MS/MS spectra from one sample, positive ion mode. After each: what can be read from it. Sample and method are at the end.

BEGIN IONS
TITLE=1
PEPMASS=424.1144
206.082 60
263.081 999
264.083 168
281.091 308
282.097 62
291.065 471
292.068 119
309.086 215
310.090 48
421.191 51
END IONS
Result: Fragments: 309.086 C17H13N2O4+, 291.065 C18H11O4+, 281.091 C16H13N2O3+, 263.081 C16H11N2O2+, 206.082 C11H12NO3+. C21H18N3O7+; most likely C21H17N3O7 as [M+H]+. No structure assigned. (p = 0.81). Observed at 283 s.
Possible structures for C21H17N3O7 [M+H]+ (probability): O=C(O)CC(NC(=O)c1cc2c([nH]c3ccccc32)c(-c2ccc(CO)o2)n1)C(=O)O (in silico): 0.17 | something else: 0.83

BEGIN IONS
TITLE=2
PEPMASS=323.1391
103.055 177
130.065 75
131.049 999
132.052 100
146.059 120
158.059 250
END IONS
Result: Fragment formulas: 158.059 C10H8NO+, 146.059 C9H8NO+, 131.049 C9H7O+, 103.055 C8H7+. Tentatively O=C(C=Cc1ccccc1)NCCC1(O)C(=O)Nc2ccccc21 (C19H18N2O3, [M+H]+). (p = 0.68). Observed at 276 s.
Possible structures for C19H18N2O3 [M+H]+ (probability): O=C(C=Cc1ccccc1)NCCC1(O)C(=O)Nc2ccccc21: 0.68 | something else: 0.32

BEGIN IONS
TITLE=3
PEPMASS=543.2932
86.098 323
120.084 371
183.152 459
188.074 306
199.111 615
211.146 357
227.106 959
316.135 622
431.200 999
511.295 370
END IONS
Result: No formula scored well. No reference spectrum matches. Observed at 239 s.

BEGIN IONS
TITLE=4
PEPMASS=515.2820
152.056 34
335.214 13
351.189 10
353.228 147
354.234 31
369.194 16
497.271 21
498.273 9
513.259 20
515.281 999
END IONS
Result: Mass differences fit H2O to 497.271, C6H10O5 to 353.228. C24H44NaO10+; most likely C24H44O10 as [M+Na]+. No structure assigned. This scan alone may not settle the call. (p = 0.89). Observed at 286 s.

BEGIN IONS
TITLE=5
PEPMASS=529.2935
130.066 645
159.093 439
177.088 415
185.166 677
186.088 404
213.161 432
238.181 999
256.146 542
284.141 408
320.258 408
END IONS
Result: Low-mass fragments fit 130.066 C9H8N+. Possible markers: 130.066 (indole methylene). No formula scored well. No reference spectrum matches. Observed at 255 s.

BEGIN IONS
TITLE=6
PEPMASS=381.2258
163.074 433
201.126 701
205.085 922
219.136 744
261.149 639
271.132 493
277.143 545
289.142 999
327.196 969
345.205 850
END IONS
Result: Mass differences fit 2 H2O to 345.205, 3 H2O to 327.196. Main product ions: 345.205 C21H29O4+, 327.196 C21H27O3+, 205.085 C12H13O3+. C21H33O6+; most likely C21H32O6 as [M+H]+. No structure assigned. (p = 0.97). Observed at 293 s.
Possible structures for C21H32O6 [M+H]+ (probability): CC(C)CC(=O)C1=C(O)C2(O)C(CC3C(C)(C)C(C(C)(C)O)CC32O)C1=O: 0.12 | CC(C)=CCC1C(=O)C(C(=O)CC(C)C)=C(O)C1(O)C(=O)CCC(C)(C)O (in silico): 0.05 | something else: 0.83

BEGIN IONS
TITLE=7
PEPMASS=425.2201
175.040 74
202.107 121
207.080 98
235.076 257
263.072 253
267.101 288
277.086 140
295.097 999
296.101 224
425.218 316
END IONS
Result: Fragment formulas: 295.097 C18H15O4+, 277.086 C18H13O3+, 267.101 C17H15O3+, 263.072 C17H11O3+, 235.076 C16H11O2+, 202.107 C9H16NO4+. C23H29N4O4+; most likely C23H28N4O4 as [M+H]+. No structure assigned. (p = 0.84). Observed at 263 s.

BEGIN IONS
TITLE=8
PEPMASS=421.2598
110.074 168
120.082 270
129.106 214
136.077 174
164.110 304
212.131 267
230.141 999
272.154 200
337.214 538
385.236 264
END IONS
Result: Low-mass fragments fit 120.082 C8H10N+. Possible markers: 120.082 (phenylalanine immonium). No formula scored well. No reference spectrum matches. Observed at 229 s.

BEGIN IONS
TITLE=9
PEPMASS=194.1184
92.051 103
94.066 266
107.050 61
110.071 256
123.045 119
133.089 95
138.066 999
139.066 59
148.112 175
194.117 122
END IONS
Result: Mass differences fit CH2O2 to 148.112. Best ion formula, uncertain: C11H16NO2+. This spectrum alone may not be enough to confirm it. Much of the strong signal is not assigned to this ion. Observed at 260 s.

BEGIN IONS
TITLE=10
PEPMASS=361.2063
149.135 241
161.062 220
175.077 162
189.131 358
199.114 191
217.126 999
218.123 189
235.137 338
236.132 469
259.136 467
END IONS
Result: No formula scored well. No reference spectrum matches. Observed at 236 s.

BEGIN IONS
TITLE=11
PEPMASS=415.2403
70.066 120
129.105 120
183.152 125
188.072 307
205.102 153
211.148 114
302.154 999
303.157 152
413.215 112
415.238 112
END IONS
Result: Low-mass fragments fit 70.066 C4H8N+. No formula scored well. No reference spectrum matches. Observed at 241 s.

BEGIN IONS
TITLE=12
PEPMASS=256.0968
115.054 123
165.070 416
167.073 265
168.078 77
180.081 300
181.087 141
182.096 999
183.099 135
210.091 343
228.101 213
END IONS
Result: Mass differences fit CO to 228.101, CH2O2 to 210.091, C2H2O3 to 182.096. Fragments: 228.101 C14H14NO2+, 210.091 C14H12NO+, 182.096 C13H12N+, 180.081 C13H10N+, 165.070 C13H9+, 115.054 C9H7+. Tentatively O=Cc1ccc2n1C(Cc1ccccc1)C(=O)OC2 (C15H13NO3, [M+H]+). (p = 0.63). Observed at 267 s.
Possible structures for C15H13NO3 [M+H]+ (probability): O=Cc1ccc2n1C(Cc1ccccc1)C(=O)OC2: 0.63 | O=C(O)Cc1cc2c([nH]1)C(=O)c1ccccc1CC2: 0.04 | something else: 0.33

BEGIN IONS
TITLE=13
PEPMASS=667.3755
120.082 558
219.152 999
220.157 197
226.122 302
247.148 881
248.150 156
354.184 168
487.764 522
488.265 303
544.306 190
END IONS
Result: No formula scored well. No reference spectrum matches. Observed at 228 s.

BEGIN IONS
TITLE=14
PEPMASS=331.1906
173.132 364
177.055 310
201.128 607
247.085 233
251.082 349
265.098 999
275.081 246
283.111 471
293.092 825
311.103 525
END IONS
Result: Reads as metal adduct ion. (p = 0.54). Observed at 266 s.

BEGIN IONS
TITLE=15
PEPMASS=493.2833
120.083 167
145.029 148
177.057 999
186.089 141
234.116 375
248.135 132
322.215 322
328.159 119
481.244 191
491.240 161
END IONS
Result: No formula scored well. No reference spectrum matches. Observed at 240 s.

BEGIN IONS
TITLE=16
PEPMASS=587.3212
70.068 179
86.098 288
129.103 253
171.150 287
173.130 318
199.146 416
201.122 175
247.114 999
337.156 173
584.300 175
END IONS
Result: Low-mass fragments fit 171.150 C9H19N2O+. No formula scored well. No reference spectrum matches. Observed at 230 s.

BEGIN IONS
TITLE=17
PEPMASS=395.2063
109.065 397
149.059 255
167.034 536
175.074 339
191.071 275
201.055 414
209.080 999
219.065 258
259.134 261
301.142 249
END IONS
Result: Main product ions: 209.080 C11H13O4+, 201.055 C12H9O3+, 167.034 C8H7O4+. C21H31O7+; most likely C21H30O7 as [M+H]+. No structure assigned. (p = 0.77). Observed at 282 s.

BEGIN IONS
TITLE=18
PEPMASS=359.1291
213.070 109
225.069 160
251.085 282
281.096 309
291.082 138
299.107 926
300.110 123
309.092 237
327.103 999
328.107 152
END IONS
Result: Mass differences fit CH4O to 327.103, C2H4O2 to 299.107. No formula scored well. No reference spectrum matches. Observed at 240 s.

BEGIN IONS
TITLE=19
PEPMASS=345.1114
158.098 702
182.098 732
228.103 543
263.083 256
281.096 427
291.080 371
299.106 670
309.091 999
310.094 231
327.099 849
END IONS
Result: Mass differences fit H2O to 327.099, 2 H2O to 309.091, CH2O2 to 299.106, CH2O2 + H2O to 281.096. No formula scored well. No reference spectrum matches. Observed at 249 s.

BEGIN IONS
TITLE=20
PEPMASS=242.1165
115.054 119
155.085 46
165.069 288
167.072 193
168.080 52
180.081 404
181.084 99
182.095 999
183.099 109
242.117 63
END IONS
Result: Mass differences fit C2H4O2 to 182.095. Main product ions: 180.081 C13H10N+, 165.069 C13H9+. C15H16NO2+; most likely C15H15NO2 as [M+H]+. No structure assigned. Observed at 295 s.

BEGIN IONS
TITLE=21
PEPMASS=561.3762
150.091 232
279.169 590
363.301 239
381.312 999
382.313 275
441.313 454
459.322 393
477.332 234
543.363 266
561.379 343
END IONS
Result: Mass differences fit H2O to 543.363, C6H12O6 to 381.312. Formula candidates: C28H53N2O9+ (score 0.28, explains 96%). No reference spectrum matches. Observed at 269 s.

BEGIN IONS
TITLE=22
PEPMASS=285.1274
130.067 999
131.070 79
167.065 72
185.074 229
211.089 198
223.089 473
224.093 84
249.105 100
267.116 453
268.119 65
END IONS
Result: Mass differences fit H2O to 267.116, 2 H2O to 249.105. No formula scored well. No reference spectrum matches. Observed at 227 s.

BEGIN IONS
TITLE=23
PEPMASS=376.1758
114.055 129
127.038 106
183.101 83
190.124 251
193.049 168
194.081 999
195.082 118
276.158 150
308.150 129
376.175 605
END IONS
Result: Low-mass fragments fit 114.055 C5H8NO2+. No formula scored well. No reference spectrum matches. Observed at 273 s.

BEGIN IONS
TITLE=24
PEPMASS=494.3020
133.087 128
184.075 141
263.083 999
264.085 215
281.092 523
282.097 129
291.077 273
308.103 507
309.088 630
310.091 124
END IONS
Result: Assigned ions: 309.088 C17H13N2O4+, 281.092 C16H13N2O3+, 263.083 C16H11N2O2+. Best ion formula, uncertain: C29H40N3O4+. (p = 0.57). Observed at 266 s.

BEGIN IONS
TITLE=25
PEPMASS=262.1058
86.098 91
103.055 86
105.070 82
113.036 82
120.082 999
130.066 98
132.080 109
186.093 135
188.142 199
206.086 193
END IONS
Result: Low-mass fragments fit 120.082 C8H10N+, 105.070 C8H9+, 103.055 C8H7+. Possible markers: 120.082 (phenylalanine immonium). Formula candidates: C14H16NO4+ (score 0.33, explains 46%). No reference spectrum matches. Observed at 262 s.

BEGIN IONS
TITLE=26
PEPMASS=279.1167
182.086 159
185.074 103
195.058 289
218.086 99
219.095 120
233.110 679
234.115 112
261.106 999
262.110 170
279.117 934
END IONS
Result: Mass differences fit H2O to 261.106, CH2O2 to 233.110, C2H4O2 to 219.095. No formula scored well. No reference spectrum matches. Observed at 231 s.

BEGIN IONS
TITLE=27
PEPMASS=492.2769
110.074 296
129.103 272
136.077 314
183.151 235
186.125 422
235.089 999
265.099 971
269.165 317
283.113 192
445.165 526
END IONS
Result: Low-mass fragments fit 129.103 C6H13N2O+. No formula scored well. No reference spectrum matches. Observed at 228 s.

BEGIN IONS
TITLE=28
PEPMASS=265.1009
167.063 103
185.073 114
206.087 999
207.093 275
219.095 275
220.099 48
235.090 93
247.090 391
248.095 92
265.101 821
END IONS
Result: Mass differences fit H2O to 247.090, CH2O2 to 219.095. Formula candidates: C13H17N2O2S+ (score 0.86, explains 70%). If right, neutral C13H16N2O2S, [M+H]+. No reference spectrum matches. Observed at 236 s.

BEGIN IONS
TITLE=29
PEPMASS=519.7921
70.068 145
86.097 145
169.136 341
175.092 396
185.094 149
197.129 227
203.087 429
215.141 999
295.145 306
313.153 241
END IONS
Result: Low-mass fragments fit 86.097 C5H12N+. No formula scored well. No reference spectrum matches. Observed at 249 s.

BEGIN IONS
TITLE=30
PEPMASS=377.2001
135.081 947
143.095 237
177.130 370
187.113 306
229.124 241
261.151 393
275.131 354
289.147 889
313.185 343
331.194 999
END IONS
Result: Mass differences fit CH2O2 to 331.194, CH2O2 + H2O to 313.185. Low-mass fragments fit 135.081 C9H11O+. Formula candidates: C19H29N4O2S+ (score 0.10, explains 87%). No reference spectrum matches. Observed at 250 s.

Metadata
Source given for the study: food fermentation metagenome
Acquired on: maXis
Preparation in this study: Standard ethanol extraction; C18 reversed-phase UHPLC; Bruker maXis Impact QTOF, positive mode data-dependent MS/MS.
Method: C18 UHPLC, positive mode, maXis Impact
Material: pumpkin beer home brew AS sample
Extract: ethanol
Beverage type: grain/grass
Project: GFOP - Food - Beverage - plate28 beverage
Tags: food, beverage, GFOP
MassIVE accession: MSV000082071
